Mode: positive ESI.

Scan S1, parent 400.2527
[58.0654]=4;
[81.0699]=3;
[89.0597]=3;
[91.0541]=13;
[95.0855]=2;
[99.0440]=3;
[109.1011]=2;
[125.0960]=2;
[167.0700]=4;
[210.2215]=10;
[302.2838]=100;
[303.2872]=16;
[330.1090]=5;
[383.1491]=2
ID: Low-mass fragments fit 91.0541 C7H7+. Ranked ion formulas (unconfirmed): C21H38NO4S+ 0.12. RT 4.4 min.

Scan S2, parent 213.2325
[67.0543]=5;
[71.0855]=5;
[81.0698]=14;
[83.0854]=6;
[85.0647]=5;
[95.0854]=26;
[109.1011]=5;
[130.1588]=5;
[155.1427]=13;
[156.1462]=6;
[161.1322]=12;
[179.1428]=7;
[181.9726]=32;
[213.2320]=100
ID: Low-mass fragments fit 130.1588 C8H20N+, 83.0854 C6H11+, 71.0855 C5H11+. RT 4.4 min.

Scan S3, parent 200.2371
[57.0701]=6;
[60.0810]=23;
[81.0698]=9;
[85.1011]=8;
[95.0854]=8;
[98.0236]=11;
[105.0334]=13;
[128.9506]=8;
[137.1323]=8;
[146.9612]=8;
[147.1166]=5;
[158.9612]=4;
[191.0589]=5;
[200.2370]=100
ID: The ion is C13H30N+. RT 4.5 min.

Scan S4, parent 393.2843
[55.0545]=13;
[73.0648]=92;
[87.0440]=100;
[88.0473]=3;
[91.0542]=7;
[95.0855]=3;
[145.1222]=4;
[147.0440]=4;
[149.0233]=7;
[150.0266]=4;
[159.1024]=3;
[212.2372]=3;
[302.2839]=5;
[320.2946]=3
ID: Tentative composition C20H41O7+. Another ion of the same compound would help confirm this. RT 4.5 min.
Peak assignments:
- 55.0545 C4H7+
- 73.0648 C4H9O+
- 87.0440 C4H7O2+
- 91.0542 C7H7+
- 145.1222 C8H17O2+
- 147.0440 C9H7O2+

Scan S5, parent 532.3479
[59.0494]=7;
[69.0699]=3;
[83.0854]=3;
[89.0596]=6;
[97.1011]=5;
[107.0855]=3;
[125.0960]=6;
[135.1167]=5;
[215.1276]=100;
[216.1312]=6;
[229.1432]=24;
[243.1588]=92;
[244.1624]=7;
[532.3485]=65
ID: C27H50NO9+; most likely C27H46O9 as [M+NH4]+. No structure assigned. RT 4.6 min.
Peak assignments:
- 59.0494 C3H7O+
- 89.0596 C4H9O2+
- 97.1011 C7H13+
- 125.0960 C8H13O+
- 135.1167 C10H15+
- 215.1276 C11H19O4+
- 229.1432 C12H21O4+
- 243.1588 C13H23O4+
- 532.3485 C27H50NO9+ (precursor)

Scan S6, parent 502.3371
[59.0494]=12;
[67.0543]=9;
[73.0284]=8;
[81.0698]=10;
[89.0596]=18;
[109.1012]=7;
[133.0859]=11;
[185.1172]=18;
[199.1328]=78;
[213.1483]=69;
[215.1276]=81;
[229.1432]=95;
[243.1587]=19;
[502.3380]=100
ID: Tentative composition C26H48NO8+. RT 4.6 min.
Peak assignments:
- 59.0494 C3H7O+
- 67.0543 C5H7+
- 73.0284 C3H5O2+
- 81.0698 C6H9+
- 89.0596 C4H9O2+
- 109.1012 C8H13+
- 185.1172 C10H17O3+
- 199.1328 C11H19O3+
- 213.1483 C12H21O3+
- 215.1276 C11H19O4+
- 229.1432 C12H21O4+
- 243.1587 C13H23O4+
- 502.3380 C26H48NO8+ (precursor)

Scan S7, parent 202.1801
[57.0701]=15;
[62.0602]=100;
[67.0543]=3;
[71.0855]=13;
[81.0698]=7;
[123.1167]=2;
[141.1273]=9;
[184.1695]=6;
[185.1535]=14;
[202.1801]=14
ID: Tentatively N-(2-hydroxyethyl)nonanamide, CCCCCCCCC(=O)NCCO (C11H23NO2, [M+H]+). RT 4.6 min.
Structure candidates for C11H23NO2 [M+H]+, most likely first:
- N-(2-hydroxyethyl)nonanamide, CCCCCCCCC(=O)NCCO, p=0.68
- something else, p=0.32
Peak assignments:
- 57.0701 C4H9+ (C7H15NO2 lost)
- 62.0602 C2H8NO+ (C9H16O lost)
- 71.0855 C5H11+ (C6H13NO2 lost)
- 81.0698 C6H9+ (C5H15NO2 lost)
- 141.1273 C9H17O+ (C2H7NO lost)
- 184.1695 C11H22NO+ (H2O lost)
- 185.1535 C11H21O2+ (NH3 lost)
- 202.1801 C11H24NO2+ (precursor)

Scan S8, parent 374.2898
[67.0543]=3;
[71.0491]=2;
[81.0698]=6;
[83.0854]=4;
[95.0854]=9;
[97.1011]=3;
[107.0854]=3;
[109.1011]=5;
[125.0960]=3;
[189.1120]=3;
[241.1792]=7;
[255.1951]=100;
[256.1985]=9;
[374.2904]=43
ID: Tentative composition C20H40NO5+. Another ion of the same compound would help confirm this. RT 4.6 min.
Peak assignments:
- 81.0698 C6H9+
- 83.0854 C6H11+
- 95.0854 C7H11+
- 109.1011 C8H13+
- 241.1792 C14H25O3+ (C6H15NO2 lost)
- 255.1951 C15H27O3+ (C5H13NO2 lost)
- 374.2904 C20H40NO5+ (precursor)

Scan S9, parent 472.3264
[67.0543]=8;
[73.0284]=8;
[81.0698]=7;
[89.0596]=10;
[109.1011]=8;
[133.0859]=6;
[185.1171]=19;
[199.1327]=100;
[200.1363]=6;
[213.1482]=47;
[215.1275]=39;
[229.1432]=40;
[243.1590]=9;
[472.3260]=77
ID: Tentative composition C25H46NO7+. RT 4.6 min.
Peak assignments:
- 67.0543 C5H7+
- 73.0284 C3H5O2+
- 81.0698 C6H9+
- 109.1011 C8H13+
- 185.1171 C10H17O3+
- 199.1327 C11H19O3+
- 213.1482 C12H21O3+
- 215.1275 C11H19O4+
- 229.1432 C12H21O4+
- 243.1590 C13H23O4+
- 472.3260 C25H46NO7+ (precursor)

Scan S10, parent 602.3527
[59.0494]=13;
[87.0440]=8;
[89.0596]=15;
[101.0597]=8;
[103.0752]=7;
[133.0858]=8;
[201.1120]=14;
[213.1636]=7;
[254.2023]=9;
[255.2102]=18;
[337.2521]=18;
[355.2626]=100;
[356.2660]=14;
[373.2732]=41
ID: C30H52NO11+; most likely C30H48O11 as [M+NH4]+. No structure assigned. RT 4.7 min.

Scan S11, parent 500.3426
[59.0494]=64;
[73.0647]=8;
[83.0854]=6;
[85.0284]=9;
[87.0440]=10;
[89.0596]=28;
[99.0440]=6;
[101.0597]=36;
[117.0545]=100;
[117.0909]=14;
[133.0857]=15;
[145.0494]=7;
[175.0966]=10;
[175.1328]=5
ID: Tentative composition C23H50NO10+. Another ion of the same compound would help confirm this. RT 4.7 min.
Peak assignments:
- 59.0494 C3H7O+
- 73.0647 C4H9O+
- 83.0854 C6H11+
- 85.0284 C4H5O2+
- 87.0440 C4H7O2+
- 89.0596 C4H9O2+
- 99.0440 C5H7O2+
- 101.0597 C5H9O2+
- 117.0545 C5H9O3+
- 117.0909 C6H13O2+
- 145.0494 C6H9O4+
- 175.0966 C8H15O4+
- 175.1328 C9H19O3+

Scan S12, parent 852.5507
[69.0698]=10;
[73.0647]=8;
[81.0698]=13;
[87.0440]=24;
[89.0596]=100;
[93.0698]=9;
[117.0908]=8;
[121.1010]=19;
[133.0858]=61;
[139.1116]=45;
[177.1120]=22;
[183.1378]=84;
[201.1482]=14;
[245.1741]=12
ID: Low-mass fragments fit 139.1116 C9H15O+, 121.1010 C9H13+, 117.0908 C6H13O2+, 93.0698 C7H9+, 89.0596 C4H9O2+, 87.0440 C4H7O2+, 81.0698 C6H9+, 73.0647 C4H9O+, 69.0698 C5H9+. RT 4.7 min.

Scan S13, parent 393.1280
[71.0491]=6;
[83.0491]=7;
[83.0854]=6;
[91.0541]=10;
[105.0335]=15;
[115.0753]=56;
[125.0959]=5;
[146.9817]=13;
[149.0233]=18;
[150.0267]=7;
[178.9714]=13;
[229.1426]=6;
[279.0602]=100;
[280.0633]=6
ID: Low-mass fragments fit 125.0959 C8H13O+, 115.0753 C6H11O2+, 91.0541 C7H7+, 83.0854 C6H11+, 83.0491 C5H7O+, 71.0491 C4H7O+. RT 4.7 min.

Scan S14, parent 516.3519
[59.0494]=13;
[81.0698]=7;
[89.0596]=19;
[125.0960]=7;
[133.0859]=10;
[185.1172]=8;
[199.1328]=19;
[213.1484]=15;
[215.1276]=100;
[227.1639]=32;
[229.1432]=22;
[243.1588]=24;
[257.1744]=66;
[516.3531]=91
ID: Tentative composition C27H50NO8+. RT 4.8 min.
Peak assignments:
- 59.0494 C3H7O+
- 81.0698 C6H9+
- 125.0960 C8H13O+
- 185.1172 C10H17O3+
- 199.1328 C11H19O3+
- 213.1484 C12H21O3+
- 215.1276 C11H19O4+
- 227.1639 C13H23O3+
- 229.1432 C12H21O4+
- 243.1588 C13H23O4+
- 257.1744 C14H25O4+
- 516.3531 C27H50NO8+ (precursor)

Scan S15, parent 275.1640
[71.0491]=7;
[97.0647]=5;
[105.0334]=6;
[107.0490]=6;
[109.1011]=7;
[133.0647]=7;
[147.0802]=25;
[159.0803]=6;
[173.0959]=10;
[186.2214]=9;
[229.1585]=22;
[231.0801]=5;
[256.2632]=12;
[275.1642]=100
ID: Tentatively Podocarpic acid, CC1(C(=O)O)CCCC2(C)c3cc(O)ccc3CCC12 (C17H22O3, [M+H]+). RT 4.8 min.
Structure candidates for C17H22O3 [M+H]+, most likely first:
- Podocarpic acid, CC1(C(=O)O)CCCC2(C)c3cc(O)ccc3CCC12, p=0.59
- 13-Hydroxy-8,11,13-podocarpatrien-18-oic acid, CC1(C(=O)O)CCCC2(C)c3ccc(O)cc3CCC12, p=0.19
- CC1C(C(=O)O)CCC2(C)c3ccc(O)cc3CCC12, p=0.03
- something else, p=0.19
Peak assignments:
- 71.0491 C4H7O+
- 97.0647 C6H9O+ (C11H14O2 lost)
- 105.0334 C7H5O+ (C10H18O2 lost)
- 107.0490 C7H7O+ (C10H16O2 lost)
- 109.1011 C8H13+ (C9H10O3 lost)
- 133.0647 C9H9O+ (C8H14O2 lost)
- 147.0802 C10H11O+ (C7H12O2 lost)
- 159.0803 C11H11O+ (C6H12O2 lost)
- 173.0959 C12H13O+ (C5H10O2 lost)
- 229.1585 C16H21O+ (CH2O2 lost)
- 275.1642 C17H23O3+ (precursor)

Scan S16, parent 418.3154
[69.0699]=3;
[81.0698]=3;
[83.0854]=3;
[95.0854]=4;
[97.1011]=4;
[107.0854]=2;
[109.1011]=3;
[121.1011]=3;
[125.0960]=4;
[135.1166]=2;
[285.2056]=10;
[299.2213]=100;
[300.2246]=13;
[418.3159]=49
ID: Ranked ion formulas (unconfirmed): C22H44NO6+ 0.65. Under C22H44NO6+: main product ions: 299.2213 C17H31O4+, 285.2056 C16H29O4+, 95.0854 C7H11+. RT 4.9 min.

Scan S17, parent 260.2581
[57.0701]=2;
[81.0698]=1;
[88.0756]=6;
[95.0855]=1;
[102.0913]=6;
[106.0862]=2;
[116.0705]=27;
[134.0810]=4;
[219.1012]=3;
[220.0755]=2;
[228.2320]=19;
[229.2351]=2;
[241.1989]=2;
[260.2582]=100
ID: Tentative composition C15H34NO2+. RT 4.9 min.

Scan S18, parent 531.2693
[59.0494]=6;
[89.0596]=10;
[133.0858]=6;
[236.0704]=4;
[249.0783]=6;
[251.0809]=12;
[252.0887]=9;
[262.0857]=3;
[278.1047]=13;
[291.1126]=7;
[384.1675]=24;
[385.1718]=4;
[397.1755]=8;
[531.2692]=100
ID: Tentatively O=C1c2ccccc2C(=O)c2c(NCCCOCCOCCO)ccc(NCCCOCCOCCO)c21 (C28H38N2O8, [M+H]+). Class: Anthracenes. RT 4.9 min.
Structure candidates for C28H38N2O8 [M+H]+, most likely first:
- O=C1c2ccccc2C(=O)c2c(NCCCOCCOCCO)ccc(NCCCOCCOCCO)c21, p=0.59
- COCCOCCOCCNc1ccc(NCCOCCOCCOC)c2c1C(=O)c1ccccc1C2=O, p=0.05
- something else, p=0.36
Peak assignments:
- 59.0494 C3H7O+
- 236.0704 C15H10NO2+
- 249.0783 C16H11NO2+•
- 251.0809 C15H11N2O2+
- 252.0887 C15H12N2O2+•
- 262.0857 C17H12NO2+
- 278.1047 C17H14N2O2+•
- 291.1126 C18H15N2O2+
- 384.1675 C21H24N2O5+•
- 397.1755 C22H25N2O5+ (C6H14O3 lost)
- 531.2692 C28H39N2O8+ (precursor)

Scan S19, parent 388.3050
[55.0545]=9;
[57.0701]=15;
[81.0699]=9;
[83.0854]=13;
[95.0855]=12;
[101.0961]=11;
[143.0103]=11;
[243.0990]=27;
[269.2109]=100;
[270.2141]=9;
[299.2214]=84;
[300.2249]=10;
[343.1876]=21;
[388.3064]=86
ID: Low-mass fragments fit 101.0961 C6H13O+, 95.0855 C7H11+, 83.0854 C6H11+, 81.0699 C6H9+, 57.0701 C4H9+, 55.0545 C4H7+. Ranked ion formulas (unconfirmed): C21H42NO5+ 0.22. RT 4.9 min.

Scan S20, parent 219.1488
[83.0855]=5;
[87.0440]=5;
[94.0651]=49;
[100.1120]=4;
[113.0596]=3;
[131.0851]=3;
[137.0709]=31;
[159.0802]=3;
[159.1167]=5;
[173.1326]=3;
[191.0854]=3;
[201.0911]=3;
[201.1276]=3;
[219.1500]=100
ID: Likely 1-cyclohexyl-3-phenylurea, O=C(Nc1ccccc1)NC1CCCCC1 (C13H18N2O, [M+H]+). Class: Benzene and substituted derivatives. RT 4.9 min.
Structure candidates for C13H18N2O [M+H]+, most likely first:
- 1-cyclohexyl-3-phenylurea, O=C(Nc1ccccc1)NC1CCCCC1, p=0.76
- something else, p=0.24
Peak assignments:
- 83.0855 C6H11+ (C7H8N2O lost)
- 94.0651 C6H8N+ (C7H11NO lost)
- 100.1120 C6H14N+ (C7H5NO lost)
- 131.0851 C10H11+ (C3H8N2O lost)
- 137.0709 C7H9N2O+ (C6H10 lost)
- 159.0802 C11H11O+ (C2H8N2 lost)
- 159.1167 C12H15+ (CH4N2O lost)
- 219.1500 C13H19N2O+ (precursor)

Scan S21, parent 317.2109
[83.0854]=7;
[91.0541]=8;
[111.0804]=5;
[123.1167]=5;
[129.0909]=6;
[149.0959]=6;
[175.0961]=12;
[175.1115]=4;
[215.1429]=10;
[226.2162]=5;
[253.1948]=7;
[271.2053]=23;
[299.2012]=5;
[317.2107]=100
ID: Tentative composition C20H29O3+. RT 5.0 min.
Peak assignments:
- 83.0854 C6H11+
- 91.0541 C7H7+
- 111.0804 C7H11O+
- 123.1167 C9H15+ (C11H14O3 lost)
- 129.0909 C7H13O2+ (C13H16O lost)
- 149.0959 C10H13O+ (C10H16O2 lost)
- 175.1115 C12H15O+ (C8H14O2 lost)
- 215.1429 C15H19O+ (C5H10O2 lost)
- 253.1948 C19H25+ (CH2O2 + H2O lost)
- 271.2053 C19H27O+ (CH2O2 lost)
- 299.2012 C20H27O2+ (H2O lost)
- 317.2107 C20H29O3+ (precursor)

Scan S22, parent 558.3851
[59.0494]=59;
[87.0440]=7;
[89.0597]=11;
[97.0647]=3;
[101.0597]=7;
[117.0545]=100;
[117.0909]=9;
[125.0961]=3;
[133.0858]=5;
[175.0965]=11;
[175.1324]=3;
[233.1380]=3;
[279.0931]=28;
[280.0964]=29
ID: Tentative composition C26H56NO11+. RT 5.0 min.
Peak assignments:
- 59.0494 C3H7O+
- 87.0440 C4H7O2+
- 89.0597 C4H9O2+
- 101.0597 C5H9O2+
- 117.0545 C5H9O3+
- 117.0909 C6H13O2+
- 175.0965 C8H15O4+

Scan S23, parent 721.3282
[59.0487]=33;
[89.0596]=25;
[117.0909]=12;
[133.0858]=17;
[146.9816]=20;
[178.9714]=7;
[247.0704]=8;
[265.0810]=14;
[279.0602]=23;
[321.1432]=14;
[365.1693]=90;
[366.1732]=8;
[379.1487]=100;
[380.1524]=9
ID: Low-mass fragments fit 117.0909 C6H13O2+, 89.0596 C4H9O2+, 59.0487 C3H7O+. RT 5.0 min.

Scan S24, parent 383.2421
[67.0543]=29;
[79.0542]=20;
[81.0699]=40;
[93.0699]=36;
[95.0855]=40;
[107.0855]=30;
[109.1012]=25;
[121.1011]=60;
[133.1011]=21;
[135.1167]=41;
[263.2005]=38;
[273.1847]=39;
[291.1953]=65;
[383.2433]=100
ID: Tentative composition C21H35O6+. RT 5.0 min.
Peak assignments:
- 67.0543 C5H7+
- 79.0542 C6H7+
- 81.0699 C6H9+
- 93.0699 C7H9+
- 95.0855 C7H11+
- 107.0855 C8H11+
- 109.1012 C8H13+
- 121.1011 C9H13+
- 135.1167 C10H15+
- 263.2005 C17H27O2+ (C4H8O4 lost)
- 273.1847 C18H25O2+ (C3H10O4 lost)
- 291.1953 C18H27O3+ (C3H8O3 lost)
- 383.2433 C21H35O6+ (precursor)

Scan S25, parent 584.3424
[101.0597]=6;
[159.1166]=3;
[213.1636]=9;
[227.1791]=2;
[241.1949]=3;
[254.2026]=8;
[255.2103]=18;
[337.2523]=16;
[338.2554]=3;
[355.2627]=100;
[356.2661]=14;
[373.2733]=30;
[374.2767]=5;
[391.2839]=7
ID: C30H50NO10+; most likely C30H46O10 as [M+NH4]+. No structure assigned. Class: Steroids and steroid derivatives. RT 5.0 min.
Peak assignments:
- 101.0597 C5H9O2+
- 213.1636 C16H21+
- 255.2103 C19H27+
- 355.2627 C24H35O2+
- 373.2733 C24H37O3+
- 391.2839 C24H39O4+ (C6H11NO6 lost)

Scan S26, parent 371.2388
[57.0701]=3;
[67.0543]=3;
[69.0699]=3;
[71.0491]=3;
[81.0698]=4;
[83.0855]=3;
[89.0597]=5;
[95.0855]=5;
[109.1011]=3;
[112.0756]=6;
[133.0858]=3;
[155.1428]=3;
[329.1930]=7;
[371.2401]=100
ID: Tentative composition C18H36NaO6+. Another ion of the same compound would help confirm this. RT 5.1 min.
Peak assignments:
- 57.0701 C4H9+
- 67.0543 C5H7+
- 69.0699 C5H9+
- 71.0491 C4H7O+
- 81.0698 C6H9+
- 83.0855 C6H11+
- 89.0597 C4H9O2+
- 95.0855 C7H11+
- 109.1011 C8H13+
- 155.1428 C10H19O+
- 329.1930 C15H30NaO6+ (C3H6 lost)
- 371.2401 C18H36NaO6+ (precursor)

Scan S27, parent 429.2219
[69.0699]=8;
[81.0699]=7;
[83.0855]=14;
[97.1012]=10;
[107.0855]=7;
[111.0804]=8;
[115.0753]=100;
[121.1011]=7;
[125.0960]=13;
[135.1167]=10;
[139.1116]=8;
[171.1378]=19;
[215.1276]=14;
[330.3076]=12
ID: Low-mass fragments fit 171.1378 C10H19O2+, 139.1116 C9H15O+, 135.1167 C10H15+, 125.0960 C8H13O+, 121.1011 C9H13+, 115.0753 C6H11O2+, 111.0804 C7H11O+, 107.0855 C8H11+, 97.1012 C7H13+, 83.0855 C6H11+, 81.0699 C6H9+, 69.0699 C5H9+. Ranked ion formulas (unconfirmed): C20H33N2O8+ 0.11. RT 5.1 min.

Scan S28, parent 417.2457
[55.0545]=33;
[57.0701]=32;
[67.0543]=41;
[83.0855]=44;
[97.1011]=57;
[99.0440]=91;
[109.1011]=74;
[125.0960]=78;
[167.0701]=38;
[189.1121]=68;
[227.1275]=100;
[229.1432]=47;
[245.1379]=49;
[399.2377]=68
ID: Low-mass fragments fit 125.0960 C8H13O+, 109.1011 C8H13+, 99.0440 C5H7O2+, 97.1011 C7H13+, 83.0855 C6H11+, 67.0543 C5H7+, 57.0701 C4H9+, 55.0545 C4H7+. Ranked ion formulas (unconfirmed): C19H38NaO8+ 0.49. RT 5.1 min.

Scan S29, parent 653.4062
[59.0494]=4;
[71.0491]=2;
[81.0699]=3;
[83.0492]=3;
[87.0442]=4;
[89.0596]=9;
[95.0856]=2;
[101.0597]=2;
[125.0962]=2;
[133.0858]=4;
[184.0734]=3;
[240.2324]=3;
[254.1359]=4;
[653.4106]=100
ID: Low-mass fragments fit 125.0962 C8H13O+, 101.0597 C5H9O2+, 95.0856 C7H11+, 89.0596 C4H9O2+, 87.0442 C4H7O2+, 83.0492 C5H7O+, 81.0699 C6H9+, 71.0491 C4H7O+, 59.0494 C3H7O+. Ranked ion formulas (unconfirmed): C39H57O8+ 0.17. RT 5.1 min.

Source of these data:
Source given for the study: built environment
MS platform: Q Exactive
Study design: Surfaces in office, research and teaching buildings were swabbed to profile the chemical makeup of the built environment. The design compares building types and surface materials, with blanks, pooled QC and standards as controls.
Run details: extract: 50% ethanol; setting: research building; surface location: elevatorFloor; material: linoleum surface swab; method: C18 positive ESI Q Exactive Plus
Title: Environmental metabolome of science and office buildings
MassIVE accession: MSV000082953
